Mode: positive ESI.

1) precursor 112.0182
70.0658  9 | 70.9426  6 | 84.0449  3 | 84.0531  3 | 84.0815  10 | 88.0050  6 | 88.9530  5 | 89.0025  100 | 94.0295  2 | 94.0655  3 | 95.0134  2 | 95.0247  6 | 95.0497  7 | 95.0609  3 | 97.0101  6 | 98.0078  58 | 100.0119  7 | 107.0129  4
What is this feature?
No confident match or formula. RT 12.5 min.

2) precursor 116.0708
70.0659  100 C4H8N+ pyrrolinium (proline/pyrrolidine immonium) | 75.0268  4 | 93.0372  16 | 116.0709  25 precursor
What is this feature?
Likely Proline, O=C(O)C1CCCN1 (C5H9NO2, [M+H]+). A better scan would help confirm this. RT 12.5 min.
Possible structures for C5H9NO2 [M+H]+ (probability): Proline, O=C(O)C1CCCN1: 75%; none of these: 25%

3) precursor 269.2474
81.0706  29 C6H9+ loss of C11H24O2 | 83.0862  34 C6H11+ loss of C11H22O2 | 85.0653  16 C5H9O+ loss of C12H24O | 95.0860  43 C7H11+ loss of C10H22O2 | 97.1017  22 C7H13+ loss of C10H20O2 | 107.0860  23 C8H11+ loss of C9H22O2 | 109.1016  100 C8H13+ loss of C9H20O2 | 111.1172  17 C8H15+ loss of C9H18O2 | 121.1013  29 C9H13+ loss of C8H20O2 | 123.1171  76 C9H15+ loss of C8H18O2 | 127.1121  25 C8H15O+ loss of C9H18O | 135.1170  21 C10H15+ loss of C7H18O2 | 137.1326  35 C10H17+ loss of C7H16O2 | 149.1325  24 | 163.1488  18 | 191.1796  19 C14H23+ loss of C3H10O2 | 233.2265  14 C17H29+ loss of 2 H2O | 254.1772  12
Annotation?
C17H33O2+; most likely C17H32O2 as [M+H]+. No structure assigned. RT 12.5 min.

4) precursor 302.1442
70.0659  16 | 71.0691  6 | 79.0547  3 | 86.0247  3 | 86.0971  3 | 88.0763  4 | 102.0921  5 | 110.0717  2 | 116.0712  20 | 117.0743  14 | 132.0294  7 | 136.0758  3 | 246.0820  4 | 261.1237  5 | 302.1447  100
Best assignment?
Mass differences fit C4H8 to 246.0820. Fragments with one fitting formula: 116.0712 C5H10NO2+, 110.0717 C5H8N3+, 102.0921 C5H12NO+, 88.0763 C4H10NO+, 86.0971 C5H12N+, 79.0547 C6H7+. Possible markers: 86.0971 (leucine or isoleucine immonium). RT 12.6 min.

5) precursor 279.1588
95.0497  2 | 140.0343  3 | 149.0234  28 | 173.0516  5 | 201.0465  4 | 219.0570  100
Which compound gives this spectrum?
C16H23O4+; most likely C16H22O4 as [M+H]+. No structure assigned. RT 12.6 min.

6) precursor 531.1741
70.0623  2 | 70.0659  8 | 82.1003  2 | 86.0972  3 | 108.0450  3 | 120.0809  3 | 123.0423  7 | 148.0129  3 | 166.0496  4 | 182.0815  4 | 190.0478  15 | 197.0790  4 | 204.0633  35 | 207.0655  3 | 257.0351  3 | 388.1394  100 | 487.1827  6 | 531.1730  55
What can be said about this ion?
Candidate ion formulas, none certain: C27H28N2NaO8+, score 0.46. RT 12.6 min.

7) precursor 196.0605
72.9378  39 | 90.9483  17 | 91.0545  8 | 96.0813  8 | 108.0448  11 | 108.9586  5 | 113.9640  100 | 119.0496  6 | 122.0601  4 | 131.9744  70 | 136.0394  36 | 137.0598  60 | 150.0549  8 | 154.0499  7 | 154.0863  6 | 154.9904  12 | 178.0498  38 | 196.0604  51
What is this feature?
Composition C9H10NO4+; not identified further. Much of the strong signal is not assigned to this ion. RT 12.6 min.

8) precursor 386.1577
86.0970  11 C5H12N+ | 95.0861  6 C7H11+ | 123.0429  6 C5H8NaO2+ | 138.0218  8 | 139.0373  6 C5H8NaO3+ | 140.0342  6 C6H6NO3+ | 157.0976  15 | 192.0266  36 C7H7NNaO4+ loss of C12H18O2 | 214.0338  7 | 225.1596  14 | 229.0611  13 | 248.0899  7 C11H15NNaO4+ loss of C8H10O2 | 257.0558  5 | 270.1102  100 C14H17NNaO3+ loss of C5H8O3 | 310.0887  15 | 317.0342  5 | 324.1587  6 C18H23NNaO3+ loss of CH2O3 | 386.1560  6 precursor
What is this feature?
C19H25NNaO6+; most likely C19H25NO6 as [M+Na]+. No structure assigned. Another ion of the same compound would help confirm this. RT 12.6 min.

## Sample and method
Species: Streptomyces cattleya
MS platform: Q Exactive
Medium: R5A
Genotype: wild type
Extract: PBS
Data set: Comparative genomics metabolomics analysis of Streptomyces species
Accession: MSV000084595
